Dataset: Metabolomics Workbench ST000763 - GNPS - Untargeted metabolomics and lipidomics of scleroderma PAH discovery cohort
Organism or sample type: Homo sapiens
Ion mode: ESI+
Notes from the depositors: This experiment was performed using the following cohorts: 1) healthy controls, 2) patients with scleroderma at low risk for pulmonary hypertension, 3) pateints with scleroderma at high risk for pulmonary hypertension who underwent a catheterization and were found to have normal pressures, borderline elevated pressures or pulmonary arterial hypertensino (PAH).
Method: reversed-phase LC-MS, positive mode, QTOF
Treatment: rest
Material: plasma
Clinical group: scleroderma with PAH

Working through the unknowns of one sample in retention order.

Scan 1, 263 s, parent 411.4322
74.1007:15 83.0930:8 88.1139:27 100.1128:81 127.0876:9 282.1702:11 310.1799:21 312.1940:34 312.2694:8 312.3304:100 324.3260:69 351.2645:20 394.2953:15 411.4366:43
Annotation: Ion formula probably C26H55N2O+. This scan alone may not settle the call.

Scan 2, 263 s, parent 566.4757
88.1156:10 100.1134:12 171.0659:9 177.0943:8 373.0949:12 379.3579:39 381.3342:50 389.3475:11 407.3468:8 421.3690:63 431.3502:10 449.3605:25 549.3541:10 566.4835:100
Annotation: Ion formula probably C34H64NO5+. Estimated probability 0.56.
Assigned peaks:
- m/z 566.4835 C34H64NO5+ (precursor)
- m/z 449.3605 C28H49O4+
- m/z 421.3690 C27H49O3+
- m/z 381.3342 C24H45O3+
- m/z 379.3579 C25H47O2+
- m/z 171.0659 C8H11O4+
- m/z 100.1134 C6H14N+

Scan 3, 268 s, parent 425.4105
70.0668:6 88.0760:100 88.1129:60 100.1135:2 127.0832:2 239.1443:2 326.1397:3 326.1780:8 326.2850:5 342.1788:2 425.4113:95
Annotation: Ranked ion formulas (unconfirmed): C26H53N2O2+ (score 0.69, explains 59%). Top candidate: [M+H]+ of C26H52N2O2. Assuming C26H53N2O2+: assigned ions: 88.1129 C5H14N+, 88.0760 C4H10NO+.

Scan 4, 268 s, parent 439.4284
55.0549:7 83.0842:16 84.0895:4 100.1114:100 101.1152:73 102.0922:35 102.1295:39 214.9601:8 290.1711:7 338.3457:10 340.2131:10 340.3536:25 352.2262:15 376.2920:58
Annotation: By mass alone: 102.0922 C5H12NO+, 100.1114 C6H14N+, 55.0549 C4H7+.

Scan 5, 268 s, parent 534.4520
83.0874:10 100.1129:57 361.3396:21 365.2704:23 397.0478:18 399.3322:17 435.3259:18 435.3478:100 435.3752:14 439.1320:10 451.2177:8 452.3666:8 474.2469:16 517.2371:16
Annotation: Ranked ion formulas (unconfirmed): C33H60NO4+ (score 0.54, explains 44%). Assuming C33H60NO4+: fragments: 435.3478 C27H47O4+, 365.2704 C22H37O4+.

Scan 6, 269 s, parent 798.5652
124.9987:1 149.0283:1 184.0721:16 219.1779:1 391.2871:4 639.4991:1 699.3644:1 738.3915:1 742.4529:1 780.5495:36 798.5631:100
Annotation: C44H81NO9P+; most likely C44H80NO9P as [M+H]+. No structure assigned. Estimated probability 0.90.
Assigned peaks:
- m/z 798.5631 C44H81NO9P+ (precursor)
- m/z 780.5495 C44H79NO8P+ (loss of H2O)
- m/z 391.2871 C24H39O4+
- m/z 184.0721 C9H12O4+•

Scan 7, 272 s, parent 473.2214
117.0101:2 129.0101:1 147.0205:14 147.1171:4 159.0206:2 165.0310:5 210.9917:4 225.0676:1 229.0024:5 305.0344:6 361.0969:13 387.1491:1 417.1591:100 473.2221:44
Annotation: Ranked ion formulas (unconfirmed): C23H39O6P2+ (score 0.28, explains 97%). Mass differences fit C4H8 to 417.1591.

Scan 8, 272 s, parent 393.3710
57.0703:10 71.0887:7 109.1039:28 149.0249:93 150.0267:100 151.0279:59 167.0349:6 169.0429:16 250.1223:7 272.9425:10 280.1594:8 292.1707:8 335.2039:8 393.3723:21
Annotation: By mass alone: 57.0703 C4H9+.

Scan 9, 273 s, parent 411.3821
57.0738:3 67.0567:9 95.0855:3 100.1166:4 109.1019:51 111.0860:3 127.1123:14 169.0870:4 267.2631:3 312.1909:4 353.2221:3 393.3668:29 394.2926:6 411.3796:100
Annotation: By mass alone: 109.1019 C8H13+, 95.0855 C7H11+.

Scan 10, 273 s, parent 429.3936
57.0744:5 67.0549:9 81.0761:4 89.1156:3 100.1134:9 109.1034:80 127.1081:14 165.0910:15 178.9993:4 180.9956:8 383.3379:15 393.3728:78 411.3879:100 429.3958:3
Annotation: Ion formula probably C26H53O4+. Another ion of the same compound would help confirm this.

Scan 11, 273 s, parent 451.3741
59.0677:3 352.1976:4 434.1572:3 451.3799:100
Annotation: Ion formula C26H52NaO4+; adduct and structure open. Another ion of the same compound would help confirm this.

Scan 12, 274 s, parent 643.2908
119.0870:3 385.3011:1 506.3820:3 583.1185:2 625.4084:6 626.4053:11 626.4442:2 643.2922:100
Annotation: Ion formula C33H50NaO7P2+; adduct and structure open. Another ion of the same compound would help confirm this.

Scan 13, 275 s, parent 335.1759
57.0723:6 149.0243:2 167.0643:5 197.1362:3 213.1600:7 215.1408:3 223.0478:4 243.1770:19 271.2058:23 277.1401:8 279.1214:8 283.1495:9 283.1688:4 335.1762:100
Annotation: Ion formula probably C19H28O3P+. Possibly formed in the source.

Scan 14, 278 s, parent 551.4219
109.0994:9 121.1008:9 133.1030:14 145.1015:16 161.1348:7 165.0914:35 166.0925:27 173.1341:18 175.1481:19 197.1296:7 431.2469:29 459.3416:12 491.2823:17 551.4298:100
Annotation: By mass alone: 173.1341 C13H17+, 145.1015 C11H13+.

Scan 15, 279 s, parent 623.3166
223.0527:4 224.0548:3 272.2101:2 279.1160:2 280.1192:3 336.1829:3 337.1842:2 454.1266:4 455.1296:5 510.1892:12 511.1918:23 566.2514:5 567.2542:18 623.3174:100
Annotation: Ion formula probably C33H51O7P2+. The selected precursor is its M+2 isotope peak.

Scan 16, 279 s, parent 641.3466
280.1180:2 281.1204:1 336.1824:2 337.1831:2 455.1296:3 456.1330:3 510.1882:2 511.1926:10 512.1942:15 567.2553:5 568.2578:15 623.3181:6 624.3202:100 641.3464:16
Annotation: Ranked ion formulas (unconfirmed): C41H45N4O3+ (score 0.30, explains 88%). Mass differences fit NH3 to 624.3202.

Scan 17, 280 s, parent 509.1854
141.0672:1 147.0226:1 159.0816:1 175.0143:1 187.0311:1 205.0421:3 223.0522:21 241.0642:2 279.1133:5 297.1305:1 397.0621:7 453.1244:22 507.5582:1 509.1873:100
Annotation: Likely metal adduct ion. Estimated probability 0.66.

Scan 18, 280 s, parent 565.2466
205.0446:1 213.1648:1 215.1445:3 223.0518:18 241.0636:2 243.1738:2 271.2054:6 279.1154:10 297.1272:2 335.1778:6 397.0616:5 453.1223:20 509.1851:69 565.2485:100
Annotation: Ion formula probably C29H43O7P2+. Estimated probability 0.58.
Assigned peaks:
- m/z 565.2485 C29H43O7P2+ (precursor)
- m/z 509.1851 C25H35O7P2+ (loss of C4H8)
- m/z 453.1223 C21H27O7P2+
- m/z 397.0616 C17H19O7P2+
- m/z 271.2054 C19H27O+
- m/z 223.0518 C11H12O3P+

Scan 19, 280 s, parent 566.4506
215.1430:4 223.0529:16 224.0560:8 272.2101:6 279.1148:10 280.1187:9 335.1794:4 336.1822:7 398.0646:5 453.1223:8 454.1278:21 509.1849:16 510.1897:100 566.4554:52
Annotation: Ion formula probably C30H65NO6P+.

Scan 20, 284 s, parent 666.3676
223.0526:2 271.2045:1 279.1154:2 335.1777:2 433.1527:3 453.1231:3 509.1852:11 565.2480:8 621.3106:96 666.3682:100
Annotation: Ranked ion formulas (unconfirmed): C31H56NO14+ (score 0.26, explains 95%). Mass differences fit C2H7N to 621.3106.

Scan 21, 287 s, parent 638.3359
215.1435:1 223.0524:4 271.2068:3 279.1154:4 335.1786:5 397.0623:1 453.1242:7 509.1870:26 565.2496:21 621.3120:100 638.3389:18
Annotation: Ion formula probably C33H54NO7P2+. Estimated probability 0.59.
Assigned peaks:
- m/z 638.3389 C33H54NO7P2+ (precursor)
- m/z 621.3120 C33H51O7P2+ (loss of NH3)
- m/z 565.2496 C29H43O7P2+ (loss of C4H11N)
- m/z 509.1870 C25H35O7P2+
- m/z 453.1242 C21H27O7P2+
Ranked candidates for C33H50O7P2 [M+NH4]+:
- CC(C)(C)c1ccc(OP2OCC3(CO2)COP(=O)(Oc2ccc(C(C)(C)C)cc2C(C)(C)C)OC3)c(C(C)(C)C)c1: 39%
- not listed: 61%

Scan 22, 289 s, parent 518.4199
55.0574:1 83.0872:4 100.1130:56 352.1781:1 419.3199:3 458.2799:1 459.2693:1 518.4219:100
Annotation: Ranked ion formulas (unconfirmed): C32H56NO4+ (score 0.44, explains 62%). By mass alone: 100.1130 C6H14N+.

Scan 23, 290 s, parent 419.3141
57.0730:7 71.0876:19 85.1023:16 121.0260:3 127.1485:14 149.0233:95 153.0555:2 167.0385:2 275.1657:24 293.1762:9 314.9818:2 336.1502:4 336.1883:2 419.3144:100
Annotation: [M+H]+ of C26H42O4; probably Diisononyl phthalate, CC(C)CCCCCCOC(=O)c1ccccc1C(=O)OCCCCCCC(C)C or a near isomer. Class: Benzene and substituted derivatives. Estimated probability 0.76.
Assigned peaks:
- m/z 419.3144 C26H43O4+ (precursor)
- m/z 293.1762 C17H25O4+
- m/z 275.1657 C17H23O3+
- m/z 149.0233 C8H5O3+
- m/z 127.1485 C9H19+
- m/z 85.1023 C6H13+
Ranked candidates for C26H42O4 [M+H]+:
- Diisononyl phthalate, CC(C)CCCCCCOC(=O)c1ccccc1C(=O)OCCCCCCC(C)C: 76%
- Bis(3,5,5-trimethylhexyl) phthalate, CC(CCOC(=O)c1ccccc1C(=O)OCCC(C)CC(C)(C)C)CC(C)(C)C: 8%
- not listed: 16%

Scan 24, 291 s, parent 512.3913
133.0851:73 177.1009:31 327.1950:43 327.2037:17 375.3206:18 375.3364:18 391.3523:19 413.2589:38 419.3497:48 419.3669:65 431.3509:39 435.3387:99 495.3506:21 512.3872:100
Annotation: Ion formula C29H54NO6+; adduct and structure open. This scan alone may not settle the call.

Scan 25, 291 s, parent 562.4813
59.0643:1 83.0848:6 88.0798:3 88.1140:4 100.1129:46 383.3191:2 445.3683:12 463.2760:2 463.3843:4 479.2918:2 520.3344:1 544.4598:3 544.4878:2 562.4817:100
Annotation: Ranked ion formulas (unconfirmed): C35H64NO4+ (score 0.52, explains 59%). Assuming C35H64NO4+: main product ions: 445.3683 C29H49O3+, 383.3191 C23H43O4+, 83.0848 C6H11+.

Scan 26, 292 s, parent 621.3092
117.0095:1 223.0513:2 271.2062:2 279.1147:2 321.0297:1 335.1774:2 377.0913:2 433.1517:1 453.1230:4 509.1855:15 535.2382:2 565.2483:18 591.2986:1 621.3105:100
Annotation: Ion formula probably C33H51O7P2+. Estimated probability 0.62.
Assigned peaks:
- m/z 621.3105 C33H51O7P2+ (precursor)
- m/z 591.2986 C32H49O6P2+ (loss of CH2O)
- m/z 565.2483 C29H43O7P2+ (loss of C4H8)
- m/z 535.2382 C28H41O6P2+ (loss of C5H10O)
- m/z 509.1855 C25H35O7P2+
- m/z 453.1230 C21H27O7P2+
- m/z 433.1517 C19H31O7P2+
- m/z 377.0913 C15H23O7P2+
- m/z 271.2062 C19H27O+
Ranked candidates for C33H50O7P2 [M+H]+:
- CC(C)(C)c1ccc(OP2OCC3(CO2)COP(=O)(Oc2ccc(C(C)(C)C)cc2C(C)(C)C)OC3)c(C(C)(C)C)c1: 39%
- not listed: 61%

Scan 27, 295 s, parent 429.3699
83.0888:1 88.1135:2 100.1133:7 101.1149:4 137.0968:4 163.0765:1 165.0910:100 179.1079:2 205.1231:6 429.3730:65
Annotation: C29H49O2+; most likely C29H48O2 as [M+H]+. No structure assigned. Estimated probability 0.83.
Assigned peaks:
- m/z 429.3730 C29H49O2+ (precursor)
- m/z 205.1231 C13H17O2+
- m/z 165.0910 C10H13O2+
Ranked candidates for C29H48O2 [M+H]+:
- Cc1c(C)c2c(c(C)c1O)CCC(C)(C=CCC(C)CCCC(C)CCCC(C)C)O2: 19%
- Cc1c(C)c2c(c(C)c1O)CCC(C)(CCCC(C)CCCC(C)CCC1CC1C)O2: 5%
- C=C(C)C(CCC(C)CCCC(C)C)CCC1(C)CCc2c(C)c(O)c(C)c(C)c2O1: 4%
- CCCCCCCCCCCCCC=CCC1(C)CCc2c(C)c(O)c(C)c(C)c2O1: 3%
- not listed: 69%

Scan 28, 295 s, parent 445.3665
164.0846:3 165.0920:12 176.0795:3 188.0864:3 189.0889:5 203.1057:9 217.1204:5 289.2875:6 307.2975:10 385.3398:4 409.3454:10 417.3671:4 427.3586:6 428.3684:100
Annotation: Ranked ion formulas (unconfirmed): C29H49O3+ (score 0.93, explains 55%). Assuming C29H49O3+: main product ions: 427.3586 C29H47O2+, 409.3454 C29H45O+, 289.2875 C21H37+, 203.1057 C13H15O2+, 165.0920 C10H13O2+. Mass differences fit 2 H2O to 409.3454.

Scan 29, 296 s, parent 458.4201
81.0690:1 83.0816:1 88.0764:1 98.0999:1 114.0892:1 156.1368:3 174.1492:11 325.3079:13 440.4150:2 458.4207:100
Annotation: Ion formula probably C27H56NO4+. This spectrum alone may not be enough to confirm it.
